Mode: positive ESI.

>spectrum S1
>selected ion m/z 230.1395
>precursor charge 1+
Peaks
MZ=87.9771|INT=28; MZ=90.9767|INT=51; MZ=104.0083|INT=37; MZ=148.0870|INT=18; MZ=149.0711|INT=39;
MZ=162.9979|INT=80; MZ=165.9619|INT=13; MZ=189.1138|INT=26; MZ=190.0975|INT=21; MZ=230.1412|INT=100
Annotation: Tentative composition C12H16N5+. A better scan would help confirm this. Much of the strong signal is not assigned to this ion. RT 7.0 min.

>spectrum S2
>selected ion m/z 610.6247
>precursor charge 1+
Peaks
MZ=281.2948|INT=40 <C18H37N2+>; MZ=282.2784|INT=100 <C18H36NO+>; MZ=283.2829|INT=14; MZ=299.3060|INT=36 <C18H39N2O+>; MZ=309.3273|INT=33 <C20H41N2+>;
MZ=310.3086|INT=89; MZ=311.3122|INT=23; MZ=327.3378|INT=22 <C20H43N2O+>; MZ=565.5649|INT=25 <C36H73N2O2+ loss of C2H7N>; MZ=566.5729|INT=7
Annotation: Tentative composition C38H80N3O2+. This ion alone may not settle the call. (p = 0.83). RT 7.0 min.

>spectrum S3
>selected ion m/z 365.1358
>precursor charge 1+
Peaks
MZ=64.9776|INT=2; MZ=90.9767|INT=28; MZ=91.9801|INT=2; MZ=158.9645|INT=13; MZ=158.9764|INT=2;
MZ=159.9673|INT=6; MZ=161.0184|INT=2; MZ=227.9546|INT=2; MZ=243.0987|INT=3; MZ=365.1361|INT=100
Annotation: Composition C20H22NaO5+; not identified further. This ion alone may not settle the call. RT 7.1 min.

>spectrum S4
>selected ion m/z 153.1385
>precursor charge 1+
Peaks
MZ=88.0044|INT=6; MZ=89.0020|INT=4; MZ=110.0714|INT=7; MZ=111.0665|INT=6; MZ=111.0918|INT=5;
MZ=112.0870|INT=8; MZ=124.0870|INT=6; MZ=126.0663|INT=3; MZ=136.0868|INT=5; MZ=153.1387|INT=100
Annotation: Tentative composition C9H17N2+. A better scan would help confirm this. RT 7.1 min.

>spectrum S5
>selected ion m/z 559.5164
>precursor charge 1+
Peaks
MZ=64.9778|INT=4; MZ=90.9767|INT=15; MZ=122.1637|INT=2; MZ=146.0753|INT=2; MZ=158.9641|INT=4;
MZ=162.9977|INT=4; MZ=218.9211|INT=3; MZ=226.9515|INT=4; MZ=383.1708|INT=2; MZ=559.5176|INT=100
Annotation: Likely inorganic or metal-containing ion. (p = 0.80). RT 7.1 min.

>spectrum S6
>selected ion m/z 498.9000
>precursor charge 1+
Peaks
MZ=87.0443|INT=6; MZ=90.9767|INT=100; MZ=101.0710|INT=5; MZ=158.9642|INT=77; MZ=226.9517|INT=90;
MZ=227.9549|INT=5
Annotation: Likely salt cluster ion: C7H3O10F6Na6+. (p = 0.96). RT 7.1 min.

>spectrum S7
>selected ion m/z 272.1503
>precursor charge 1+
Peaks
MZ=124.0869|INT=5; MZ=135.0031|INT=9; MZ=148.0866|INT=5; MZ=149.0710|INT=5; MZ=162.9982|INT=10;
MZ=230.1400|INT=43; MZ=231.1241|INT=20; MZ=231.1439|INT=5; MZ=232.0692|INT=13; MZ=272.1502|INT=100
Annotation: Tentative formulas, best first: C14H18N5O+ (47% of fragment height). Neutral losses: C2H2O to 230.1400. By mass alone: 148.0866 C8H10N3+, 124.0869 C6H10N3+. RT 7.1 min.

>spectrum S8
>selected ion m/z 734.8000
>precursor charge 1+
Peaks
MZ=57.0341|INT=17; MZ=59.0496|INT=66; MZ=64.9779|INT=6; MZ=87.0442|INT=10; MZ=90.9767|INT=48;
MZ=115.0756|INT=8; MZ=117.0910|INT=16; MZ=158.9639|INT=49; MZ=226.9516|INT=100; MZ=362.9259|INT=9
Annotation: By mass alone: 117.0910 C6H13O2+, 115.0756 C6H11O2+, 87.0442 C4H7O2+, 59.0496 C3H7O+, 57.0341 C3H5O+. RT 7.1 min.

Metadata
Source: Homo sapiens
Acquired on: Q Exactive
Study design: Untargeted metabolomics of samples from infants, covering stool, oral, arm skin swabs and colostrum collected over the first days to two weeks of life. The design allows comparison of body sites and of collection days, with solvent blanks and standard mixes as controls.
Extract: ethanol-water (9:1)
Time: day 4
Method: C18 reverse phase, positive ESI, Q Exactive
Material: arm skin swab
MassIVE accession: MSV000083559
